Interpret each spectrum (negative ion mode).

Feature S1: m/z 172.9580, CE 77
50.0088,0.07
58.8976,0.06
76.9703,0.27 [CHO2S- (loss of CH4O3S)]
154.9474,1.00 [C2H3O4S2- (loss of H2O)]
Ion formula probably C2H5O5S2-. This scan alone may not settle the call. Observed at 688 s.

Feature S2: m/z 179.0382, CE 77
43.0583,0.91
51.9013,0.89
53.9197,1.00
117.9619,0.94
Reads as inorganic or metal-containing ion. Observed at 690 s.

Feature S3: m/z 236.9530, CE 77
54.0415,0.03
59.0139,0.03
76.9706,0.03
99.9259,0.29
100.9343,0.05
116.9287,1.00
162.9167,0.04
Reads as inorganic or metal-containing ion. This scan alone may not settle the call. Observed at 685 s.

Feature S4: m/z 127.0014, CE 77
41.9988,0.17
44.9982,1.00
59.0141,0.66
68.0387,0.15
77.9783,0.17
Reads as salt cluster ion (C3H4O4Na-). Observed at 690 s.

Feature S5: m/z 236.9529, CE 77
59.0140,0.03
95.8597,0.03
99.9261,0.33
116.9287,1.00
Reads as inorganic or metal-containing ion. This scan alone may not settle the call. Observed at 688 s.

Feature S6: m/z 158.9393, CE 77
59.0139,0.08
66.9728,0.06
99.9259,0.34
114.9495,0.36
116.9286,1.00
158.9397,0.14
Reads as inorganic or metal-containing ion. Observed at 690 s.

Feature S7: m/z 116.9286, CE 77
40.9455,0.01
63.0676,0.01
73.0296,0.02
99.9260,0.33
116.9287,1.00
Reads as inorganic or metal-containing ion. Observed at 691 s.

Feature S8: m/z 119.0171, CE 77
59.9675,0.06
60.9753,0.15 [CHOS- (loss of C3H6O)]
76.9702,0.67 [CHO2S- (loss of C3H6)]
101.0065,0.14 [C4H5OS- (loss of H2O)]
101.9249,0.06
110.8545,0.05
119.0171,1.00 [C4H7O2S- (precursor)]
Ion formula probably C4H7O2S-. Likely class: Sulfonyls. Observed at 683 s.

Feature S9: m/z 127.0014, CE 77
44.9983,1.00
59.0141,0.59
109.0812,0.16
Reads as salt cluster ion (C3H4O4Na-). Observed at 687 s.

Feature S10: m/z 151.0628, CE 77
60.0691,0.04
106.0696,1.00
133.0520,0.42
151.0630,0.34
Ion formula probably C6H7N4O-. This scan alone may not settle the call. Much of the strong signal is not assigned to this ion. Observed at 689 s.

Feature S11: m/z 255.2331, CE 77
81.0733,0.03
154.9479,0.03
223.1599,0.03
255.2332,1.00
Composition C16H31O2-; not identified further. May be an in-source fragment. Observed at 685 s.

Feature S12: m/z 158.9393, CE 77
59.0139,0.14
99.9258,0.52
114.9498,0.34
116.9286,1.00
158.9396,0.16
Reads as inorganic or metal-containing ion. Observed at 686 s.

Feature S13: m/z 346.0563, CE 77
54.9561,0.04
64.0806,0.06
78.9591,1.00 [O3P- metaphosphate]
96.9700,0.20 [H2O4P- dihydrogen phosphate]
134.0476,0.14 [C5H4N5- deprotonated adenine]
211.0039,0.05
346.0562,0.07 [C10H13N5O7P- (precursor)]
Likely adenosine 5'-monophosphate, Nc1ncnc2c1ncn2C1OC(COP(=O)(O)O)C(O)C1O (C10H14N5O7P, [M-H]-). Likely class: Purine nucleotides. Observed at 683 s.
Candidates for C10H14N5O7P [M-H]-, with the chance of each: adenosine 5'-monophosphate, Nc1ncnc2c1ncn2C1OC(COP(=O)(O)O)C(O)C1O, p=85%; something else, p=15%

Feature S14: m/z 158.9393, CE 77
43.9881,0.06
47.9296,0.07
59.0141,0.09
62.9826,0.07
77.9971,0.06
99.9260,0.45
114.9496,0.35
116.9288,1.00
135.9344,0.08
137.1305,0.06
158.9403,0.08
Reads as inorganic or metal-containing ion. Observed at 682 s.

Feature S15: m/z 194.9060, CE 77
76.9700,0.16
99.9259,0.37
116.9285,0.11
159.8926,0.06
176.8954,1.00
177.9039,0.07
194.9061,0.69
Reads as inorganic or metal-containing ion. Observed at 688 s.

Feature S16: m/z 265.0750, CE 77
52.9937,0.24
59.0141,1.00 [C2H3O2-]
96.9599,0.33 [HO4S-]
127.0902,0.28
155.8040,0.24
167.0456,0.24
192.0312,0.21
Ion formula probably C10H17O6S-. Observed at 686 s.

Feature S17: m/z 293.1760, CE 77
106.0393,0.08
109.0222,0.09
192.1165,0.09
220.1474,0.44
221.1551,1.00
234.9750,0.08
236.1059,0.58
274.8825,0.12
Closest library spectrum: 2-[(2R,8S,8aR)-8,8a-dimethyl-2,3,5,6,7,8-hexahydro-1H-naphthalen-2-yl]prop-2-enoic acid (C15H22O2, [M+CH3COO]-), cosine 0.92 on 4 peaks; too weak to name it. Formula candidates: C17H25O4- (score 0.88, explains 62%). Observed at 685 s.

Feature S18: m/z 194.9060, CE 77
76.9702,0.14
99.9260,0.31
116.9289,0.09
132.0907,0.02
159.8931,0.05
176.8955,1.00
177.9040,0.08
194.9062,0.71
Reads as inorganic or metal-containing ion. Observed at 684 s.

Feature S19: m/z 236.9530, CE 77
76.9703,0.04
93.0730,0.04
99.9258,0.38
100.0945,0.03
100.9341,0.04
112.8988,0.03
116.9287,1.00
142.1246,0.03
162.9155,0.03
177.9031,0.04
Reads as inorganic or metal-containing ion. This scan alone may not settle the call. Observed at 682 s.

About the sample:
Organism: Escherichia coli
Mass spectrometer: Thermo Orbitrap Exploris 240
Time: 2 h
Material: bacterial cell pellet
Strain: clinical isolate
Dose: 4x MIC
Run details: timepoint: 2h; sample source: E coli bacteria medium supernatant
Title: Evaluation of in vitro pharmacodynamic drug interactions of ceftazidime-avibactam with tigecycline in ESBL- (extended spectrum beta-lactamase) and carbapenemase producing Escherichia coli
